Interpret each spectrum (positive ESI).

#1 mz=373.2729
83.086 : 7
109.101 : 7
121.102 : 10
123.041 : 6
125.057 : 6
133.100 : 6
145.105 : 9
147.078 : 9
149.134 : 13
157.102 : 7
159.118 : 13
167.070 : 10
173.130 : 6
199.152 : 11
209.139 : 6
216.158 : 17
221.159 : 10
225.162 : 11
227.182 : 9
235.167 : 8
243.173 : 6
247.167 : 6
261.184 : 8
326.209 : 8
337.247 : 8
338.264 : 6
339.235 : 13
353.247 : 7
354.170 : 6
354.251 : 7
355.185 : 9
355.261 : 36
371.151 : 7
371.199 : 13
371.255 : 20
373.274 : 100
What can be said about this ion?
Peaks explained: 339.235 C23H31O2+, 261.184 C17H25O2+, 167.070 C9H11O3+, 159.118 C12H15+, 149.134 C11H17+, 121.102 C9H13+. Best ion formula, uncertain: C24H37O3+. Retention time: 230 s.

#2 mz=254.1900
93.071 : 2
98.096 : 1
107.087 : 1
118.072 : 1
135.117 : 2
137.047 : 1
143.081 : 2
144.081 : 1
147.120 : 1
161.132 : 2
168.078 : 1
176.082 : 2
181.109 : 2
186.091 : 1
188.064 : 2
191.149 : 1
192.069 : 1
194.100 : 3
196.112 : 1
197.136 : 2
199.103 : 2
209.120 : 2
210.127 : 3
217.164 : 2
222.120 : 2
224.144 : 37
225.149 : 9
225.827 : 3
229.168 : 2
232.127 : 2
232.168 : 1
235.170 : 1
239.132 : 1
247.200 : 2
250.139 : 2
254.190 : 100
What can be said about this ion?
Main product ions: 224.144 C16H18N+, 210.127 C15H16N+. Best ion formula, uncertain: C18H24N+. Estimated probability 0.83. Retention time: 232 s.

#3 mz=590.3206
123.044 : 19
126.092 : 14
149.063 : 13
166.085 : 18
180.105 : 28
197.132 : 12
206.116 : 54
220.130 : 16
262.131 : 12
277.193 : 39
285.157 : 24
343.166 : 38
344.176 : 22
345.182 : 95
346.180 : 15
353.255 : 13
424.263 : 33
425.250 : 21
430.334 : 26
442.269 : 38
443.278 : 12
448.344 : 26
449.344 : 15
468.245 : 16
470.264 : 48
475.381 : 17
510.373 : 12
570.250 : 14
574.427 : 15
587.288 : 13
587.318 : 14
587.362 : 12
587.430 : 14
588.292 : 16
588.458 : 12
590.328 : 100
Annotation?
Tentatively the lipid LPC 22:6 (C30H50NO7P, [M+Na]+). This scan alone may not settle the call. Estimated probability 0.56. Retention time: 232 s.

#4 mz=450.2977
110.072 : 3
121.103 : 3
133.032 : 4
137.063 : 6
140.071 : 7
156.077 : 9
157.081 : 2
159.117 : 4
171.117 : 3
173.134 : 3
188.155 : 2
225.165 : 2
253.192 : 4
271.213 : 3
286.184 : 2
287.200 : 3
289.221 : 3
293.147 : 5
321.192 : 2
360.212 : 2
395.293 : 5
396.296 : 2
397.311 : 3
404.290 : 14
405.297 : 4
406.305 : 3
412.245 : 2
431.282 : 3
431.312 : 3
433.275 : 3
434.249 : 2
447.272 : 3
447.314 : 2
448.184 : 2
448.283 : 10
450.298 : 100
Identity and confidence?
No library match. No confident formula. Mass differences fit CH2O2 to 404.290. By mass alone: 173.134 C13H17+, 159.117 C12H15+, 121.103 C9H13+. Retention time: 233 s.

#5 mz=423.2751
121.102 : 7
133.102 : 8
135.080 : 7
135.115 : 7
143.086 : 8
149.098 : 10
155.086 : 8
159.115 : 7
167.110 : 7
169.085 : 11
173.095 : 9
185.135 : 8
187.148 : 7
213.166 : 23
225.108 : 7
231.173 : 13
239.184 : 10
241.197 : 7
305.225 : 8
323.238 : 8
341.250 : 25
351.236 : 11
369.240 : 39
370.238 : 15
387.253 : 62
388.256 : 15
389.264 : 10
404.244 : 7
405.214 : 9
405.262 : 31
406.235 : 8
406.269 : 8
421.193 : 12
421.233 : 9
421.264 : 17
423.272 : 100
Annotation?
Fragments: 405.262 C24H37O5+, 387.253 C24H35O4+, 369.240 C24H33O3+, 341.250 C23H33O2+. C24H39O6+; most likely C24H38O6 as [M+H]+. No structure assigned. Estimated probability 0.84. Retention time: 234 s.

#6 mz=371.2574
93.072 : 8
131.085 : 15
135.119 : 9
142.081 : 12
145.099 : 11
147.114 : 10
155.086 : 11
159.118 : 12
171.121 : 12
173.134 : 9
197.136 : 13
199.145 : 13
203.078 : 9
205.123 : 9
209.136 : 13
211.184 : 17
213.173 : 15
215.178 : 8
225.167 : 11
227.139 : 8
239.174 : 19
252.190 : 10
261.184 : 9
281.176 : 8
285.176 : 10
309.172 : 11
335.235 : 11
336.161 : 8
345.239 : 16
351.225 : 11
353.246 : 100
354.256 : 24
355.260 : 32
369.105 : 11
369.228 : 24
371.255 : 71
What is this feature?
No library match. Candidate ion formulas, none certain: C19H35N2O5+ (score 0.12, explains 58%). Mass differences fit H2O to 353.246, 2 H2O to 335.235. By mass alone: 173.134 C13H17+, 159.118 C12H15+, 155.086 C12H11+. Retention time: 238 s.

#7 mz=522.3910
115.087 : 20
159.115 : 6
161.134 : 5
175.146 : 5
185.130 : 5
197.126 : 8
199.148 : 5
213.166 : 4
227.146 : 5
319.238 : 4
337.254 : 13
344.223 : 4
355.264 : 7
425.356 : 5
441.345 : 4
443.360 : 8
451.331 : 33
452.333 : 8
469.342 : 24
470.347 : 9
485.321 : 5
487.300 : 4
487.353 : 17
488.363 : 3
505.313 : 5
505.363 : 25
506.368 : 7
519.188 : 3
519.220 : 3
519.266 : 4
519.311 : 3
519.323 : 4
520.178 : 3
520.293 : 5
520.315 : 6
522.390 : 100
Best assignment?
Fragments: 505.363 C29H49N2O5+, 487.353 C29H47N2O4+, 469.342 C29H45N2O3+, 451.331 C29H43N2O2+, 185.130 C9H17N2O2+, 115.087 C5H11N2O+. [M+H]+ of C29H51N3O5; a weak lead is CC(CCC(=O)NCCCCNC(N)=O)C1CCC2C3C(O)C(O)C4CC(O)CCC4(C)C3CCC12C or something close to it. Class: Steroids and steroid derivatives. Estimated probability 0.51. Retention time: 241 s.
Ranked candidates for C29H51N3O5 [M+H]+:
  CC(CCC(=O)NCCCCNC(N)=O)C1CCC2C3C(O)C(O)C4CC(O)CCC4(C)C3CCC12C 0.39
  other 0.61

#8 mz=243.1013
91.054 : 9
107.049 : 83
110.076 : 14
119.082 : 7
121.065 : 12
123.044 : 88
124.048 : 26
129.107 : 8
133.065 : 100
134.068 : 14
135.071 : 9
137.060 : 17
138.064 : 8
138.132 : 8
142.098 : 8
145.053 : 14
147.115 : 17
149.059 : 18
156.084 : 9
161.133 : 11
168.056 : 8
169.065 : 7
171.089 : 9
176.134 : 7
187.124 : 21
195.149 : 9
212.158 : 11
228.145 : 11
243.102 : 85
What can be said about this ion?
C15H15O3+; most likely C15H14O3 as [M+H]+. No structure assigned. This scan alone may not settle the call. Estimated probability 0.81. Retention time: 243 s.
Ranked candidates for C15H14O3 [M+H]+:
  Equol, Oc1ccc(C2COc3cc(O)ccc3C2)cc1 0.31
  3-(3-hydroxyphenyl)-3,4-dihydro-2H-1-benzopyran-7-ol, Oc1cccc(C2COc3cc(O)ccc3C2)c1 0.03
  other 0.66

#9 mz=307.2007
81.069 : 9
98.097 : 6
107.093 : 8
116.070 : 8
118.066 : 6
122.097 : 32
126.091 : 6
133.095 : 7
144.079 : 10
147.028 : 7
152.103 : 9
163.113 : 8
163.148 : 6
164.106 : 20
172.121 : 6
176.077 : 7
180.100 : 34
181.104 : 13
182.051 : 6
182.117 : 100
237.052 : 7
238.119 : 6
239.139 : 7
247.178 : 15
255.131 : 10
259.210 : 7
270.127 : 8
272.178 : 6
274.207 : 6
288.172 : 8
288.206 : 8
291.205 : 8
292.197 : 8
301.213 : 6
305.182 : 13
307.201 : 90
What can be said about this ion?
C17H27N2O3+; most likely C17H26N2O3 as [M+H]+. No structure assigned. This scan alone may not settle the call. Estimated probability 0.71. Retention time: 243 s.

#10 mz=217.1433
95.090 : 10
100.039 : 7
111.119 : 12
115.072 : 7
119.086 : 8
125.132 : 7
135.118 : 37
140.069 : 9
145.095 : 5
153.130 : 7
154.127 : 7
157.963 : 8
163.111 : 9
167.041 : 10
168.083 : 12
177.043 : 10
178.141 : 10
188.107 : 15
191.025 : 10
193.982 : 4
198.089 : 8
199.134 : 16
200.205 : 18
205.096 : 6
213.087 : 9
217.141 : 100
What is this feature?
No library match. No confident formula. Mass differences fit 3 H2O to 163.111. By mass alone: 125.132 C9H17+. Retention time: 244 s.

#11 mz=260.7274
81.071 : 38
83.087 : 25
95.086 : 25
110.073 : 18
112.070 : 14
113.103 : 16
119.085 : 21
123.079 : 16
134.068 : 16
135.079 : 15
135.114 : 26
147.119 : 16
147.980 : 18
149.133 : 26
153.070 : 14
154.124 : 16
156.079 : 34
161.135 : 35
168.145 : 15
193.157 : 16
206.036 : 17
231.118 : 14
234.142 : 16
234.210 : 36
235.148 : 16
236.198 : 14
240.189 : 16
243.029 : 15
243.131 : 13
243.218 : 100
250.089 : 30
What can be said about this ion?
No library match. No confident formula. Retention time: 245 s.

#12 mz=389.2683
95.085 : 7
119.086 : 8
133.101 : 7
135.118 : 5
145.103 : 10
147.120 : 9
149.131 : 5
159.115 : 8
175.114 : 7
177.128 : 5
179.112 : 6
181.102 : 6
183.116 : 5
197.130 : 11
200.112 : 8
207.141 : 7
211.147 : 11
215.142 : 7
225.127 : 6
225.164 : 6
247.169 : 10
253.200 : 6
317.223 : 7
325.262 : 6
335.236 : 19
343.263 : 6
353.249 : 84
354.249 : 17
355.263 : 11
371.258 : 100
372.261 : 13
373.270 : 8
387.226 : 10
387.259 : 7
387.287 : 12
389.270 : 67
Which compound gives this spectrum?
Ion formula C24H37O4+; adduct and structure open. This scan alone may not settle the call. Estimated probability 0.97. Retention time: 246 s.
Ranked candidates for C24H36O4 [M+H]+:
  3,12-Diketocholanic acid, CC(CCC(=O)O)C1CCC2C3CCC4CC(=O)CCC4(C)C3CC(=O)C12C 0.22
  other 0.78

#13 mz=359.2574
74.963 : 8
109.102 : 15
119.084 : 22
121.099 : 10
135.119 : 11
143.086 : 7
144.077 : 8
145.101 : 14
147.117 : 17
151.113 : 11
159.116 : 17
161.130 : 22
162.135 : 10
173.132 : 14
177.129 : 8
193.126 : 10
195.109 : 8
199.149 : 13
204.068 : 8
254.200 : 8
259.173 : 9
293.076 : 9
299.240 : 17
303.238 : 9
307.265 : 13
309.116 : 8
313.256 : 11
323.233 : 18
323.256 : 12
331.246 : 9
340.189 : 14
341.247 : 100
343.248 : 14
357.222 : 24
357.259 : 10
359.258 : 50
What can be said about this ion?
Fragment formulas: 341.247 C23H33O2+, 299.240 C21H31O+, 159.116 C12H15+, 147.117 C11H15+. Best ion formula, uncertain: C23H35O3+. Estimated probability 0.88. Retention time: 246 s.

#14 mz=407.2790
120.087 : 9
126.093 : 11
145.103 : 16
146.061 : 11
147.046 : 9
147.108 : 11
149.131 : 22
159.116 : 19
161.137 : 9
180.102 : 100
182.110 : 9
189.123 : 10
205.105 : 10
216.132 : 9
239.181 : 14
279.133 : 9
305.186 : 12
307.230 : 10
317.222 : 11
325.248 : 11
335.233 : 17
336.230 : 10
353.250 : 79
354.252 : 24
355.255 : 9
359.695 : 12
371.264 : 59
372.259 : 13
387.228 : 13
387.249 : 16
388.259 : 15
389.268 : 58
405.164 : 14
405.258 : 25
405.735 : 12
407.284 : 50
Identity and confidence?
Main product ions: 389.268 C24H37O4+, 353.250 C24H33O2+, 159.116 C12H15+. Ion formula C24H39O5+; adduct and structure open. Retention time: 247 s.

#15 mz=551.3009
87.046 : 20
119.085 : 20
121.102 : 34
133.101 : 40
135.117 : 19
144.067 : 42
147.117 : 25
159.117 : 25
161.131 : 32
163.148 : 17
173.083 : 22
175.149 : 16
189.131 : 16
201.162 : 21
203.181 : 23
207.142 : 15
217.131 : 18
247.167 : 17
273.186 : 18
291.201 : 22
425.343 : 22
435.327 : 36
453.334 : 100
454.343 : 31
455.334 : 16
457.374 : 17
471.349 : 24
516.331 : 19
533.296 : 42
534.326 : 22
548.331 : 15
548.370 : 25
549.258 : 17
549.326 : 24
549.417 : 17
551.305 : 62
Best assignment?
Best ion formula, uncertain: C30H47O7S+. This scan alone may not settle the call. Estimated probability 0.77. Retention time: 254 s.

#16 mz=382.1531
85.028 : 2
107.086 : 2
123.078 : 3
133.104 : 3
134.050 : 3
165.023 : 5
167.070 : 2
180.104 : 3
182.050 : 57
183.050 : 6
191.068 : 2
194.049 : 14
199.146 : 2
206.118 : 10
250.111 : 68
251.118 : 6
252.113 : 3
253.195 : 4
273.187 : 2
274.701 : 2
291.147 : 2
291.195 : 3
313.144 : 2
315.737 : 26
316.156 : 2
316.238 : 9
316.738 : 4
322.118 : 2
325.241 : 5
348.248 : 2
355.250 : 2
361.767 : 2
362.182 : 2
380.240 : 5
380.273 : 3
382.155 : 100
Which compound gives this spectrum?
Assigned ions: 206.118 C12H16NO2+, 182.050 C6H8N5S+. C16H24N5O4S+; most likely C16H23N5O4S as [M+H]+. No structure assigned. Estimated probability 0.74. Retention time: 255 s.
Ranked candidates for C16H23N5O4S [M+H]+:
  CSc1nc(NCC=C(C)C)c2ncn(C3OC(CO)C(O)C3O)c2n1 0.49
  other 0.51

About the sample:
Organism or sample type: Mus musculus
Mass spectrometer: maXis
Run details: treatment: saline, Streptococcus; material: cecum
Study: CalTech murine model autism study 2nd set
